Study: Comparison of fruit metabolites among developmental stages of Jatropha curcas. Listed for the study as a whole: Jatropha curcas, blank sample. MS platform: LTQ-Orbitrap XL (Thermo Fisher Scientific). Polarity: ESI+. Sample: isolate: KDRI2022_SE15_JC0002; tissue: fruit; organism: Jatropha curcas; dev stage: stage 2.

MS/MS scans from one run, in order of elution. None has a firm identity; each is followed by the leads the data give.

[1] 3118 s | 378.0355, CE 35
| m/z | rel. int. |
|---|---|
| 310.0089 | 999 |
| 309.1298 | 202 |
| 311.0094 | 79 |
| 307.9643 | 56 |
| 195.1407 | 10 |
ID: Likely inorganic or metal-containing ion. A better scan would help confirm this.

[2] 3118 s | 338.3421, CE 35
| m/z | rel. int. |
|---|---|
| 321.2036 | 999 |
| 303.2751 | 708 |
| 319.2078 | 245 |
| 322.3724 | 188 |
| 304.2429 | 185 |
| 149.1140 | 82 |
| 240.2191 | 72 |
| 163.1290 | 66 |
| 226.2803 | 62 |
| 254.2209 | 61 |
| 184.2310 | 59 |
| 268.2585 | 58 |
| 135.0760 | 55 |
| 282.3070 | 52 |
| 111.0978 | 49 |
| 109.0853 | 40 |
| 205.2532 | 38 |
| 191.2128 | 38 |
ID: Best ion formula, uncertain: C22H44NO+. A better scan would help confirm this. Some main peaks are unassigned, so the spectrum may be mixed.

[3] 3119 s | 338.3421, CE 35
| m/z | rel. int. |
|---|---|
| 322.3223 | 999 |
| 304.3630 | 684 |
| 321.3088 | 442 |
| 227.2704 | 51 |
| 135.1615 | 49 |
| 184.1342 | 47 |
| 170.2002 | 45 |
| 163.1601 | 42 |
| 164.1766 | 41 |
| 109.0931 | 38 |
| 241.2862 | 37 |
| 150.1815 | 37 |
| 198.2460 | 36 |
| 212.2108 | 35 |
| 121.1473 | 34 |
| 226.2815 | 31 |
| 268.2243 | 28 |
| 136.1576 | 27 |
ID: Best ion formula, uncertain: C22H44NO+. A better scan would help confirm this. Some main peaks are unassigned, so the spectrum may be mixed.

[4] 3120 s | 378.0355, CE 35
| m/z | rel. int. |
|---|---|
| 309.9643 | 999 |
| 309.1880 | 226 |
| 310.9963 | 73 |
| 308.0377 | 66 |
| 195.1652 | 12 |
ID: Likely inorganic or metal-containing ion. A better scan would help confirm this.

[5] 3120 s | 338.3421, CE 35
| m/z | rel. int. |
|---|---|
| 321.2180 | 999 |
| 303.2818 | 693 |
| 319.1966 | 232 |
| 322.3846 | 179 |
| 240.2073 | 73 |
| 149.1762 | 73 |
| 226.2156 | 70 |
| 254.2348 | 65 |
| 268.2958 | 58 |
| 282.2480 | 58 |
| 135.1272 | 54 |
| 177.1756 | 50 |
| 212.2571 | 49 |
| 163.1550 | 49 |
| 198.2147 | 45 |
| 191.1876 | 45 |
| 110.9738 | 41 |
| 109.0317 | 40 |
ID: Best ion formula, uncertain: C22H44NO+. A better scan would help confirm this. Some main peaks are unassigned, so the spectrum may be mixed.

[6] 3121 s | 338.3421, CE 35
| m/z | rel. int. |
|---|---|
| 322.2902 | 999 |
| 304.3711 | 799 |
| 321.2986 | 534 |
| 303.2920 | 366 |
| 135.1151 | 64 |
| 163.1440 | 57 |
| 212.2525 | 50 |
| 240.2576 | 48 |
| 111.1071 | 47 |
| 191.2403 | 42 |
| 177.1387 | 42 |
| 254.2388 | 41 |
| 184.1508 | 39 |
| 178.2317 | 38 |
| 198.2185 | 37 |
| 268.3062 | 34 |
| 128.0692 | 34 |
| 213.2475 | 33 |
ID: Best ion formula, uncertain: C22H44NO+. A better scan would help confirm this. Some main peaks are unassigned, so the spectrum may be mixed.

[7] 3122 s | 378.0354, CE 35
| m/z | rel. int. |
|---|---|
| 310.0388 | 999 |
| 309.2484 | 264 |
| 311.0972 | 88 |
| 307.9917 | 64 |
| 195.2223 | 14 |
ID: Likely inorganic or metal-containing ion. A better scan would help confirm this.

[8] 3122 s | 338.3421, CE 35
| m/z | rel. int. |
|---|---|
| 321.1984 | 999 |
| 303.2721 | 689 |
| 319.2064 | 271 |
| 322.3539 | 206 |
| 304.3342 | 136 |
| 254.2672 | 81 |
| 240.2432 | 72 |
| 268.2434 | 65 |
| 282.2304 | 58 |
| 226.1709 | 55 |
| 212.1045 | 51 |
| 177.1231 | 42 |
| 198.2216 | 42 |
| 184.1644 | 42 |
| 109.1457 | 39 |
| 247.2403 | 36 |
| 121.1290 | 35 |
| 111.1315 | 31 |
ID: Best ion formula, uncertain: C22H44NO+. A better scan would help confirm this. Some main peaks are unassigned, so the spectrum may be mixed.
